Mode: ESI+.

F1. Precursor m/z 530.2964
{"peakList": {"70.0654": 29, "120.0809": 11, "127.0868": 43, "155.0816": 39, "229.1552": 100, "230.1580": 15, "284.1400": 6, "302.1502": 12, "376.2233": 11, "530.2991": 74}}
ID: Low-mass fragments fit 155.0816 C7H11N2O2+, 127.0868 C6H11N2O+, 120.0809 C8H10N+, 70.0654 C4H8N+. Commonly read as 70.0654 (proline immonium), though other structures fit. Observed at 5.4 min.

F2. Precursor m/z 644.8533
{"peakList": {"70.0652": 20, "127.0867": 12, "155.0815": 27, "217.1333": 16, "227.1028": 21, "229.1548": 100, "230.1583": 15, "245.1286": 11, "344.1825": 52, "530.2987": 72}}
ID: Low-mass fragments fit 155.0815 C7H11N2O2+, 127.0867 C6H11N2O+, 70.0652 C4H8N+. Commonly read as 70.0652 (proline immonium), though other structures fit. Observed at 5.4 min.

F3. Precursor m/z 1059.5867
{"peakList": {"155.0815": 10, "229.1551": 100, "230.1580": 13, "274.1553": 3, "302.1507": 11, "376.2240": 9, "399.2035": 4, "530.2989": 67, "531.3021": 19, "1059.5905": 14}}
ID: Ion formula C54H79N10O12+; adduct and structure open. Observed at 5.4 min.

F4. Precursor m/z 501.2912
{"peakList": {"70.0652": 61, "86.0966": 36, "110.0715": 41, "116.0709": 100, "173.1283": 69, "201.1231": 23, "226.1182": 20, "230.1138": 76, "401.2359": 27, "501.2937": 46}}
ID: Low-mass fragments fit 173.1283 C8H17N2O2+, 116.0709 C5H10NO2+, 86.0966 C5H12N+, 70.0652 C4H8N+. Commonly read as 86.0966 (leucine or isoleucine immonium), 70.0652 (proline immonium), though other structures fit. Observed at 5.4 min.

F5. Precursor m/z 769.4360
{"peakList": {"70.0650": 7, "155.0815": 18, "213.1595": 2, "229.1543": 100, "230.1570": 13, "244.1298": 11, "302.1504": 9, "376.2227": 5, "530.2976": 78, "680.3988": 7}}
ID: Low-mass fragments fit 155.0815 C7H11N2O2+, 70.0650 C4H8N+. Observed at 5.5 min.

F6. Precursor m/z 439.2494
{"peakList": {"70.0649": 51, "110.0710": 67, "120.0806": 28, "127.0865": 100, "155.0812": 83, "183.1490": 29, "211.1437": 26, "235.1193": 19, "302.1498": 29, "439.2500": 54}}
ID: Low-mass fragments fit 155.0812 C7H11N2O2+, 127.0865 C6H11N2O+, 120.0806 C8H10N+, 110.0710 C5H8N3+, 70.0649 C4H8N+. Commonly read as 120.0806 (phenylalanine immonium), 110.0710 (histidine immonium), 70.0649 (proline immonium), though other structures fit. Observed at 5.5 min.

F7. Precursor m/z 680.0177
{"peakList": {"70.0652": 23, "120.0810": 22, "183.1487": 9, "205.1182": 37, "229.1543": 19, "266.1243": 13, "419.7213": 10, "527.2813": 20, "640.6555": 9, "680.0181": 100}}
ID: Low-mass fragments fit 120.0810 C8H10N+, 70.0652 C4H8N+. Commonly read as 120.0810 (phenylalanine immonium), 70.0652 (proline immonium), though other structures fit. Observed at 5.5 min.

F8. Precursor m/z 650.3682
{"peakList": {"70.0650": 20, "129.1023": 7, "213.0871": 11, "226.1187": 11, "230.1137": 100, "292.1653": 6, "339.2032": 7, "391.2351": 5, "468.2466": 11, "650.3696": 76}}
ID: Low-mass fragments fit 129.1023 C6H13N2O+, 70.0650 C4H8N+. Commonly read as 70.0650 (proline immonium), though other structures fit. Observed at 5.6 min.

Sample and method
Instrument: impact II
Time: 24 h
Extract: C18 solid-phase extraction
Run type: medium control
Medium: LB
Dose: 30 uM
Title: Burkholderia trimethoprim SCFM2vsLB
